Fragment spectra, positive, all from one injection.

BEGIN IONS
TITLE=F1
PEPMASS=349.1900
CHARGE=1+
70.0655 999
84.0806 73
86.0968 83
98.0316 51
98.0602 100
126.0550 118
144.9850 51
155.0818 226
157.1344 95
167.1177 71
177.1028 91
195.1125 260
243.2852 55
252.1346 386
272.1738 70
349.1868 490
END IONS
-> Tentative formulas, best first: C14H29N4O4S+ 0.53. If right, neutral C14H28N4O4S, [M+H]+. Under C14H29N4O4S+: main product ions: 252.1346 C12H18N3O3+, 195.1125 C10H15N2O2+, 177.1028 C10H13N2O+, 167.1177 C9H15N2O+, 157.1344 C8H17N2O+, 155.0818 C7H11N2O2+, 126.0550 C6H8NO2+, 98.0602 C5H8NO+, 86.0968 C5H12N+, 84.0806 C5H10N+, 70.0655 C4H8N+. Eluted at 40 s.

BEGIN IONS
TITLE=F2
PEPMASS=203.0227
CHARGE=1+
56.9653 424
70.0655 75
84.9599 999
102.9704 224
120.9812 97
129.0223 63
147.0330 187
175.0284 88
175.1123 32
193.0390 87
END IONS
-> Probably not a sample metabolite as such: calcium adduct ion, CaC6H11O5+. Estimated probability 0.87. Eluted at 43 s.

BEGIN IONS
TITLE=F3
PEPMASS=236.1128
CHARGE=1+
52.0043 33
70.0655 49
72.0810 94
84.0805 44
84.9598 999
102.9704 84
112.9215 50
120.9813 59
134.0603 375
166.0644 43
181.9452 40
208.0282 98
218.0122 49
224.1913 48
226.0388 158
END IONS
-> Ion formula probably C9H18NO6+. A better scan would help confirm this. Some main peaks are unassigned, so the spectrum may be mixed. Eluted at 44 s.

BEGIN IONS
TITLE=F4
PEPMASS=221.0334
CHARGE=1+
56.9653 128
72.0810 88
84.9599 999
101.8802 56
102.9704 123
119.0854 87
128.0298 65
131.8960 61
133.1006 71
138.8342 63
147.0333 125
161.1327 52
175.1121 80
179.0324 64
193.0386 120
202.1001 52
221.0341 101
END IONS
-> Likely inorganic or metal-containing ion. Estimated probability 0.80. Eluted at 46 s.

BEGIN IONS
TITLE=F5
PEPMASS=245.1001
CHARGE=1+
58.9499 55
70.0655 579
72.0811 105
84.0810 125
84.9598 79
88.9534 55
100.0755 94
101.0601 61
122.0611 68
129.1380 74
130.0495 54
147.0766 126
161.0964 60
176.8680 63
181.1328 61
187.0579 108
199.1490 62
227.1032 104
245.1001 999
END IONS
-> Low-mass fragments fit 101.0601 C5H9O2+, 84.0810 C5H10N+, 72.0811 C4H10N+, 70.0655 C4H8N+. Often a marker: 84.0810 (lysine or pipecolate immonium), 70.0655 (proline immonium); isomers are possible. Eluted at 46 s.

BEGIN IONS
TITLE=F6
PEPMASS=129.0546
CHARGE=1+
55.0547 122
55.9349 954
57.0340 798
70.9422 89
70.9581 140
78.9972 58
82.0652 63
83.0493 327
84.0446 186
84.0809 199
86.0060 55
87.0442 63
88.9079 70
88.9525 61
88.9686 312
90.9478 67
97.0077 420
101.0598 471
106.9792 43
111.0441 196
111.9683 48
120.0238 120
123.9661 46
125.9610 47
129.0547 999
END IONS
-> Neutral losses: H2O to 111.0441, CO to 101.0598, CH2O2 to 83.0493, C2H2O3 to 55.0547. Low-mass fragments fit 111.0441 C6H7O2+, 101.0598 C5H9O2+, 87.0442 C4H7O2+, 84.0446 C4H6NO+, 83.0493 C5H7O+, 57.0340 C3H5O+, 55.0547 C4H7+. Often a marker: 84.0446 (glutamate or glutamine fragment); isomers are possible. Eluted at 46 s.

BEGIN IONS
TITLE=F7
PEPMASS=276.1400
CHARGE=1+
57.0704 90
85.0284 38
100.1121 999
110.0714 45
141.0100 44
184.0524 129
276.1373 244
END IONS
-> Low-mass fragments fit 100.1121 C6H14N+, 57.0704 C4H9+. Eluted at 47 s.

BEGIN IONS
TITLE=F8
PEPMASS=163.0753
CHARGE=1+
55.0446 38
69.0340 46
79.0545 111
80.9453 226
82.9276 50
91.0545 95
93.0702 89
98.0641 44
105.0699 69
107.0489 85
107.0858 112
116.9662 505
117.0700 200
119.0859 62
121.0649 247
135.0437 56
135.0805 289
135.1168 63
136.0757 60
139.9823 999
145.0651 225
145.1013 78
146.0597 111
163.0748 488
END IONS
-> Composition C10H11O2+; not identified further. A better scan would help confirm this. Eluted at 48 s.

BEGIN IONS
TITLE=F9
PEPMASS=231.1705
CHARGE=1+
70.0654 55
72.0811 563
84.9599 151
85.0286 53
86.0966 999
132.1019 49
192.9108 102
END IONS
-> [M+H]+ of C11H22N2O3; a weak lead is ValylIsoleucine, CCC(C)C(NC(=O)C(N)C(C)C)C(=O)O or something close to it. Class: Carboxylic acids and derivatives. Estimated probability 0.54. Eluted at 48 s.
Assigned peaks: 70.0654: C4H8N+; 72.0811: C4H10N+; 85.0286: C4H5O2+; 86.0966: C5H12N+; 132.1019: C6H14NO2+ loss of C5H9NO

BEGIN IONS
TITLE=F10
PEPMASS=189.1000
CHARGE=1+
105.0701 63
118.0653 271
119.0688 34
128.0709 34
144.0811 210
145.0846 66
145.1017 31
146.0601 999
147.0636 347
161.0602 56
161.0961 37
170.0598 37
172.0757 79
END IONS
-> Composition C9H14N2NaO+; not identified further. Another ion of the same compound would help confirm this. Some main peaks are unassigned, so the spectrum may be mixed. Eluted at 50 s.

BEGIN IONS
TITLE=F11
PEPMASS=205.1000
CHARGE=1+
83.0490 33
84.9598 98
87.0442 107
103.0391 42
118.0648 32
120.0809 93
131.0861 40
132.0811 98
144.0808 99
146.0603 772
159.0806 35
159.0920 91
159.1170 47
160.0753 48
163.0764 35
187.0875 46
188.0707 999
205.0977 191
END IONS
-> Low-mass fragments fit 87.0442 C4H7O2+. Eluted at 50 s.

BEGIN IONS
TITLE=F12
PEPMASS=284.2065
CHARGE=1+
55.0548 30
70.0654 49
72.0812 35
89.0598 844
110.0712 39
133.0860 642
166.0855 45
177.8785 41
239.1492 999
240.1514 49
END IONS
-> [M+NH4]+ of C12H26O6; best candidate, uncertain: 3,6,9,12,15-Pentaoxaheptadecan-1-ol, CCOCCOCCOCCOCCOCCO. Class: Organooxygen compounds. Estimated probability 0.54. Eluted at 51 s.
Assigned peaks: 89.0598: C4H9O2+; 133.0860: C6H13O3+; 239.1492: C10H23O6+ loss of C2H7N
Possible structures for C12H26O6 [M+NH4]+ (probability): 3,6,9,12,15-Pentaoxaheptadecan-1-ol, CCOCCOCCOCCOCCOCCO: 0.54; none of these: 0.46

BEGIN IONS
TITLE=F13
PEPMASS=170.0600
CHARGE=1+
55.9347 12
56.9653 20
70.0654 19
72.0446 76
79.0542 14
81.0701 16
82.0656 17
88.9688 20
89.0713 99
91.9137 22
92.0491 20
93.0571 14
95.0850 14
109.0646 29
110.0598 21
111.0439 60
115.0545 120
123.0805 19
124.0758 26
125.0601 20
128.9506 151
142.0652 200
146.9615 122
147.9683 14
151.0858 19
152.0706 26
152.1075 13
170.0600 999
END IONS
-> Composition C11H8NO+; not identified further. Eluted at 53 s.

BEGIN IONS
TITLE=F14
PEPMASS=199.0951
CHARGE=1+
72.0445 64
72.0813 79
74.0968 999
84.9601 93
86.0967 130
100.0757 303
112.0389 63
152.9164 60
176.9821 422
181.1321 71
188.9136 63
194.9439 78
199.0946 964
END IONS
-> No confident match or formula. Eluted at 56 s.

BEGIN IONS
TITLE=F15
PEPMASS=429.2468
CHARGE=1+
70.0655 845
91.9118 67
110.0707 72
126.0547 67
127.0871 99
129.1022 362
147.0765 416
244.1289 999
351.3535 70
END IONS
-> Ion formula probably C18H33N6O6+. A better scan would help confirm this. Estimated probability 0.70. Eluted at 56 s.
Assigned peaks: 70.0655: C4H8N+; 110.0707: C5H8N3+; 126.0547: C6H8NO2+; 127.0871: C6H11N2O+; 129.1022: C6H13N2O+; 147.0765: C5H11N2O3+; 244.1289: C10H18N3O4+
Possible structures for C18H32N6O6 [M+H]+ (probability): NCCCCC(NC(=O)CN)C(=O)N1CCCC1C(=O)NC(CCC(N)=O)C(=O)O (in silico): 0.13; none of these: 0.87

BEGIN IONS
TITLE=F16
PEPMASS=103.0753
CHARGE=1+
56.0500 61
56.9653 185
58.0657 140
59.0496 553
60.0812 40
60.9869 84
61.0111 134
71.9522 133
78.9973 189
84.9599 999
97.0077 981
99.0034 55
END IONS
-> Composition C5H11O2+; not identified further. Some main peaks are unassigned, so the spectrum may be mixed. Eluted at 59 s.

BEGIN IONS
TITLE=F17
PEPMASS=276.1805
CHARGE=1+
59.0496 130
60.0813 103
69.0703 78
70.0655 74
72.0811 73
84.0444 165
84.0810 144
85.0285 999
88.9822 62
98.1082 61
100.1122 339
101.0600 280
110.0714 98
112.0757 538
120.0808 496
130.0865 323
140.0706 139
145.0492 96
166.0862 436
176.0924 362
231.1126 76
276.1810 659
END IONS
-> Ion formula probably C13H26NO5+. Estimated probability 0.82. Eluted at 62 s.
Assigned peaks: 59.0496: C3H7O+; 60.0813: C3H10N+; 69.0703: C5H9+; 70.0655: C4H8N+; 72.0811: C4H10N+; 84.0444: C4H6NO+; 84.0810: C5H10N+; 85.0285: C4H5O2+; 100.1122: C6H14N+; 101.0600: C5H9O2+; 112.0757: C6H10NO+; 120.0808: C8H10N+; 130.0865: C6H12NO2+; 140.0706: C7H10NO2+; 145.0492: C6H9O4+; 176.0924: C7H14NO4+; 276.1810: precursor

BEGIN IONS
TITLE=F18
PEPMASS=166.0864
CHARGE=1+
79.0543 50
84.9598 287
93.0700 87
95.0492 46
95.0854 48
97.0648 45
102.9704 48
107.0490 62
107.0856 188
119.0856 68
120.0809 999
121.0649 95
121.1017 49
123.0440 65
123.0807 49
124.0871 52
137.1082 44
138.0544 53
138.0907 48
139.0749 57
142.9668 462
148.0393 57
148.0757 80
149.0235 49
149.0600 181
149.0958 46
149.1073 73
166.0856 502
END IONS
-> Likely formula C9H11NO2 ([M+H]+, ion C9H12NO2+). Estimated probability 0.90. Eluted at 63 s.
Assigned peaks: 79.0543: C6H7+ loss of C3H5NO2; 93.0700: C7H9+ loss of C2H3NO2; 95.0492: C6H7O+ loss of C3H5NO; 95.0854: C7H11+ loss of C2HNO2; 97.0648: C6H9O+ loss of C3H3NO; 107.0490: C7H7O+ loss of C2H5NO; 107.0856: C8H11+ loss of CHNO2; 120.0809: C8H10N+ loss of CH2O2; 121.0649: C8H9O+ loss of CH3NO; 123.0440: C7H7O2+ loss of C2H5N; 123.0807: C8H11O+ loss of HNCO; 138.0544: C7H8NO2+ loss of C2H4; 138.0907: C8H12NO+ loss of CO; 139.0749: C8H11O2+ loss of HCN; 148.0757: C9H10NO+ loss of H2O; 149.0600: C9H9O2+ loss of NH3; 166.0856: precursor

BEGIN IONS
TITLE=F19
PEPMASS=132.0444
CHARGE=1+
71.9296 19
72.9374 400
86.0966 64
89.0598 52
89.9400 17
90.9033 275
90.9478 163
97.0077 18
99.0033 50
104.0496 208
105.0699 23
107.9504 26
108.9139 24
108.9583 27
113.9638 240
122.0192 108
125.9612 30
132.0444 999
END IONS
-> Ion formula probably C8H6NO+. Another ion of the same compound would help confirm this. Eluted at 64 s.

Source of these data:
Source: Homo sapiens
Acquired on: Q Exactive
This injection: material: saliva; extract: 80% methanol; time: waking
Data set: SEED - Saliva Dataset
